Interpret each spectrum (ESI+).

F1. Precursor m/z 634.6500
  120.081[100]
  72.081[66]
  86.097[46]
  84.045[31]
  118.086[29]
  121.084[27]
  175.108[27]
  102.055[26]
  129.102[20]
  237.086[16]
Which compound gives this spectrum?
Ranked ion formulas (unconfirmed): C42H84NO2+ (score 0.58, explains 56%). Assuming C42H84NO2+: fragments: 120.081 C8H10N+, 118.086 C5H12NO2+, 102.055 C4H8NO2+, 86.097 C5H12N+, 84.045 C4H6NO+, 72.081 C4H10N+. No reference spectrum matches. RT = 3.5 min

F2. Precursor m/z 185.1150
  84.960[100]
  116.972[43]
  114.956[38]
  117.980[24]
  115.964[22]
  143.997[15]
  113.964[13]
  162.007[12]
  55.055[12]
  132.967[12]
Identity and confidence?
Reads as inorganic or metal-containing ion. This scan alone may not settle the call. Confidence 0.78. RT = 3.5 min

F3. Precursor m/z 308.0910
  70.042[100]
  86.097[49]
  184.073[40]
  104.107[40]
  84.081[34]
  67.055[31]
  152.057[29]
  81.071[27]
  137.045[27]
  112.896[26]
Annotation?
Small ions: 104.107 C5H14NO+, 86.097 C5H12N+, 84.081 C5H10N+, 81.071 C6H9+, 67.055 C5H7+. Ranked ion formulas (unconfirmed): C10H18N3O6S+ (score 0.12, explains 65%). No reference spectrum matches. RT = 3.5 min

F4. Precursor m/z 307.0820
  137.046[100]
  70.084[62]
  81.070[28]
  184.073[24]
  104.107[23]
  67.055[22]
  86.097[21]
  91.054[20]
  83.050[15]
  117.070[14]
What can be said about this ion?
Tentative composition C16H11N4O3+. This spectrum alone may not be enough to confirm it. RT = 3.6 min

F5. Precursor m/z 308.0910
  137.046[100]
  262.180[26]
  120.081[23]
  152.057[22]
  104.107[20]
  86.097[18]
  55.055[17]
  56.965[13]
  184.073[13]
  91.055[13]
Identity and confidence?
Tentative composition C17H11N5Na+. This scan alone may not settle the call. RT = 3.5 min

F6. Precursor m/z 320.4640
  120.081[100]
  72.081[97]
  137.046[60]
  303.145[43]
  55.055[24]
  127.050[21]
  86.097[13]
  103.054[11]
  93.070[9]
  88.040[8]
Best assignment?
Small ions: 120.081 C8H10N+, 103.054 C8H7+, 93.070 C7H9+, 88.040 C3H6NO2+, 86.097 C5H12N+, 72.081 C4H10N+, 55.055 C4H7+. No formula scored well. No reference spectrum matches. RT = 3.6 min

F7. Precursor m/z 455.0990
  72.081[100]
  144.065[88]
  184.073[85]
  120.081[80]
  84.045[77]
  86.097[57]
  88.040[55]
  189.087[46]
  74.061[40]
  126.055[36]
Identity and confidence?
Small ions: 120.081 C8H10N+, 88.040 C3H6NO2+, 86.097 C5H12N+, 84.045 C4H6NO+, 74.061 C3H8NO+, 72.081 C4H10N+. No formula scored well. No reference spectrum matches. RT = 3.6 min

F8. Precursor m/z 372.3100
  72.081[100]
  84.045[56]
  133.101[36] C10H13+
  120.081[35]
  86.097[34]
  102.055[30]
  61.040[29]
  104.107[26]
  105.070[25] C8H9+
  55.055[23] C4H7+
What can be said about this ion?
Tentative composition C21H42NO4+. This spectrum alone may not be enough to confirm it. Confidence 0.60. RT = 3.6 min

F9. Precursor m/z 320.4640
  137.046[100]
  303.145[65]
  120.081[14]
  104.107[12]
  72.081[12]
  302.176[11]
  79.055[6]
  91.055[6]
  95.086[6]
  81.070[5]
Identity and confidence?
Small ions: 120.081 C8H10N+, 104.107 C5H14NO+, 95.086 C7H11+, 91.055 C7H7+, 79.055 C6H7+, 72.081 C4H10N+. No formula scored well. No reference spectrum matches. RT = 3.5 min

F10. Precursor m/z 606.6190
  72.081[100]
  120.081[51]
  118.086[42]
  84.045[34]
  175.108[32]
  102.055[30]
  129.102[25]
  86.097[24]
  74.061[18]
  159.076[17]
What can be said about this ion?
Ranked ion formulas (unconfirmed): C40H80NO2+ (score 0.51, explains 55%). Assuming C40H80NO2+: fragments: 120.081 C8H10N+, 118.086 C5H12NO2+, 102.055 C4H8NO2+, 86.097 C5H12N+, 84.045 C4H6NO+, 74.061 C3H8NO+, 72.081 C4H10N+. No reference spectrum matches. RT = 3.6 min

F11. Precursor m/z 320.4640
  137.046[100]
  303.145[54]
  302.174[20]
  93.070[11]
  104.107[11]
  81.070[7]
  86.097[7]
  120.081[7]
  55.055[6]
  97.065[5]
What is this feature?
Small ions: 120.081 C8H10N+, 104.107 C5H14NO+, 93.070 C7H9+, 86.097 C5H12N+, 81.070 C6H9+, 55.055 C4H7+. No formula scored well. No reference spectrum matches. RT = 3.5 min

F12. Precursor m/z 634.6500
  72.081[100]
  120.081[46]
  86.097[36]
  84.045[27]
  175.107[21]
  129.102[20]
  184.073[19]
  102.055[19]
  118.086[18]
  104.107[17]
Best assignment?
Small ions: 118.086 C5H12NO2+, 104.107 C5H14NO+, 102.055 C4H8NO2+, 86.097 C5H12N+, 84.045 C4H6NO+, 72.081 C4H10N+. Ranked ion formulas (unconfirmed): C42H84NO2+ (score 0.39, explains 64%). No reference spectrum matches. RT = 3.6 min

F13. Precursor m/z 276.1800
  110.071[100]
  250.149[53]
  72.045[45] C3H6NO+
  259.156[40] C13H23O5+
  253.054[35]
  236.151[33] C10H22NO5+
  245.157[31]
  156.076[30]
  235.092[21]
  55.055[12] C4H7+
Which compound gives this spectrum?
Ion C13H26NO5+, likely [M+H]+ of C13H25NO5; structure open. This scan alone may not settle the call. Confidence 0.87. RT = 3.6 min

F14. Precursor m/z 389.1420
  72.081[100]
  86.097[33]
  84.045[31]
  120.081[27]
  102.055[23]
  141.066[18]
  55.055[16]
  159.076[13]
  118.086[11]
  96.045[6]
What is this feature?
Small ions: 118.086 C5H12NO2+, 102.055 C4H8NO2+, 86.097 C5H12N+, 84.045 C4H6NO+, 72.081 C4H10N+, 55.055 C4H7+. No formula scored well. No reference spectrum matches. RT = 3.6 min

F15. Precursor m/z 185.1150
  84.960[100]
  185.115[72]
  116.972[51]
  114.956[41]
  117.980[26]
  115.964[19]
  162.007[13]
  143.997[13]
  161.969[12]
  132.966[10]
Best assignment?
Reads as inorganic or metal-containing ion. This scan alone may not settle the call. Confidence 0.78. RT = 3.5 min

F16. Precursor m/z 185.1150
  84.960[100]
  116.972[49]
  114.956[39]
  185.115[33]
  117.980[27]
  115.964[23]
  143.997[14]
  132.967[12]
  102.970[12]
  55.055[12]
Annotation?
Reads as inorganic or metal-containing ion. This scan alone may not settle the call. Confidence 0.78. RT = 3.6 min

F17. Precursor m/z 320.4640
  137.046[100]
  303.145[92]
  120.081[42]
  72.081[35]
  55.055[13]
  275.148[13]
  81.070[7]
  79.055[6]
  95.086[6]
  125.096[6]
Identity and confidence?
Small ions: 120.081 C8H10N+, 95.086 C7H11+, 81.070 C6H9+, 79.055 C6H7+, 72.081 C4H10N+, 55.055 C4H7+. No formula scored well. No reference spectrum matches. RT = 3.6 min

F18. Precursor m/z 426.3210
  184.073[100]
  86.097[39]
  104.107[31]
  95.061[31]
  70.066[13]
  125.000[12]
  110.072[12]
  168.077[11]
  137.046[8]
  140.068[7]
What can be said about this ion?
Small ions: 104.107 C5H14NO+, 95.061 C5H7N2+, 86.097 C5H12N+, 70.066 C4H8N+. No formula scored well. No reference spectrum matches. RT = 3.6 min

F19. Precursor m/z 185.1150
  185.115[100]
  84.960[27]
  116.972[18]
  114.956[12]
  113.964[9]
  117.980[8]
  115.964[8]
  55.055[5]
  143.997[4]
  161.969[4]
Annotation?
Reads as inorganic or metal-containing ion. This scan alone may not settle the call. Confidence 0.78. RT = 3.6 min

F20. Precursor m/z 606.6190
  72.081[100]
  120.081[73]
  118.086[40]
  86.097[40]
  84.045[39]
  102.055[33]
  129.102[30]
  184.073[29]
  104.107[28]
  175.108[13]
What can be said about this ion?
Ranked ion formulas (unconfirmed): C40H80NO2+ (score 0.58, explains 59%). Assuming C40H80NO2+: fragments: 120.081 C8H10N+, 118.086 C5H12NO2+, 104.107 C5H14NO+, 102.055 C4H8NO2+, 86.097 C5H12N+, 84.045 C4H6NO+, 72.081 C4H10N+. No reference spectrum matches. RT = 3.6 min

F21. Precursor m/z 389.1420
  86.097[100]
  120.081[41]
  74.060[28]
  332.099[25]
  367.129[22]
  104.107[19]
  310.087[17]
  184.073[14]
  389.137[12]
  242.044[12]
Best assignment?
Small ions: 104.107 C5H14NO+, 86.097 C5H12N+, 74.060 C3H8NO+. No formula scored well. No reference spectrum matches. RT = 3.5 min

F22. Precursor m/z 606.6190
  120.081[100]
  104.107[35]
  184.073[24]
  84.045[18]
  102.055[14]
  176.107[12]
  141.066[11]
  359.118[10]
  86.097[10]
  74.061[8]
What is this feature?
Ranked ion formulas (unconfirmed): C40H80NO2+ (score 0.70, explains 59%). Assuming C40H80NO2+: peaks explained: 120.081 C8H10N+, 104.107 C5H14NO+, 102.055 C4H8NO2+, 86.097 C5H12N+, 84.045 C4H6NO+, 74.061 C3H8NO+. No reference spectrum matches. RT = 3.5 min

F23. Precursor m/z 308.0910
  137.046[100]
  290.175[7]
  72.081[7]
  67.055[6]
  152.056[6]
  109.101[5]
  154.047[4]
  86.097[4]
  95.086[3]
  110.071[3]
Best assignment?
Small ions: 109.101 C8H13+, 72.081 C4H10N+, 67.055 C5H7+. Ranked ion formulas (unconfirmed): C10H18N3O6S+ (score 0.21, explains 80%). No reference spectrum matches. RT = 3.6 min

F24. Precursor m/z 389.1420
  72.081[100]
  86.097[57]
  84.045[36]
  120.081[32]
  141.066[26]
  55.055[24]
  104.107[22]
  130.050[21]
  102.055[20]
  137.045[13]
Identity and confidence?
Small ions: 104.107 C5H14NO+, 102.055 C4H8NO2+, 86.097 C5H12N+, 84.045 C4H6NO+, 72.081 C4H10N+, 55.055 C4H7+. No formula scored well. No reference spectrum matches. RT = 3.6 min

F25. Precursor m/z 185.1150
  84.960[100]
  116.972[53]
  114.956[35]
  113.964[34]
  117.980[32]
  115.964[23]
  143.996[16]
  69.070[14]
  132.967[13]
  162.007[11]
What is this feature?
Reads as inorganic or metal-containing ion. This scan alone may not settle the call. Confidence 0.78. RT = 3.5 min

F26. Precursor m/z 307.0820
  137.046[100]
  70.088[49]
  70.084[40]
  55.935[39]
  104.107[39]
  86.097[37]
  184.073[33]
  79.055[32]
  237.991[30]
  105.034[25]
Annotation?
Small ions: 104.107 C5H14NO+, 86.097 C5H12N+, 79.055 C6H7+. No formula scored well. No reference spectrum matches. RT = 3.5 min

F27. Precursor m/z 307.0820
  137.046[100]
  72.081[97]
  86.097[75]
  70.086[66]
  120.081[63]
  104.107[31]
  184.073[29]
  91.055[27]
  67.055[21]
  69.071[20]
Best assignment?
Tentative composition C16H11N4O3+. This spectrum alone may not be enough to confirm it. RT = 3.6 min

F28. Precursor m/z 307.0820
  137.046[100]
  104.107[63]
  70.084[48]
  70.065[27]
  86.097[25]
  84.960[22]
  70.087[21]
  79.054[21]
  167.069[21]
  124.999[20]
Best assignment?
Small ions: 104.107 C5H14NO+, 86.097 C5H12N+, 79.054 C6H7+, 70.065 C4H8N+. No formula scored well. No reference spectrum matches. RT = 3.5 min

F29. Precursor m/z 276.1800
  110.072[100]
  72.045[31] C3H6NO+
  55.019[30] C3H3O+
  259.154[28] C13H23O5+
  156.077[27]
  250.148[27]
  245.157[25]
  236.151[19] C10H22NO5+
  253.054[15]
  95.086[14] C7H11+
Identity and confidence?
Ion C13H26NO5+, likely [M+H]+ of C13H25NO5; structure open. This scan alone may not settle the call. Confidence 0.86. RT = 3.6 min

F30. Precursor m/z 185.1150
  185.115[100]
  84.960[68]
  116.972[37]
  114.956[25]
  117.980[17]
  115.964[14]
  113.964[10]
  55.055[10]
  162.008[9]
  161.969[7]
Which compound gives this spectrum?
Reads as inorganic or metal-containing ion. This scan alone may not settle the call. Confidence 0.78. RT = 3.6 min

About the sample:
Species: Papio
Acquired on: Q Exactive
Preparation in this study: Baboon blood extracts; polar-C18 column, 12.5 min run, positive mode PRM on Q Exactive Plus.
Material: blood
Method: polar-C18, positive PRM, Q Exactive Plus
Project: Massive UTEP BB Pos PRM 04192019
MassIVE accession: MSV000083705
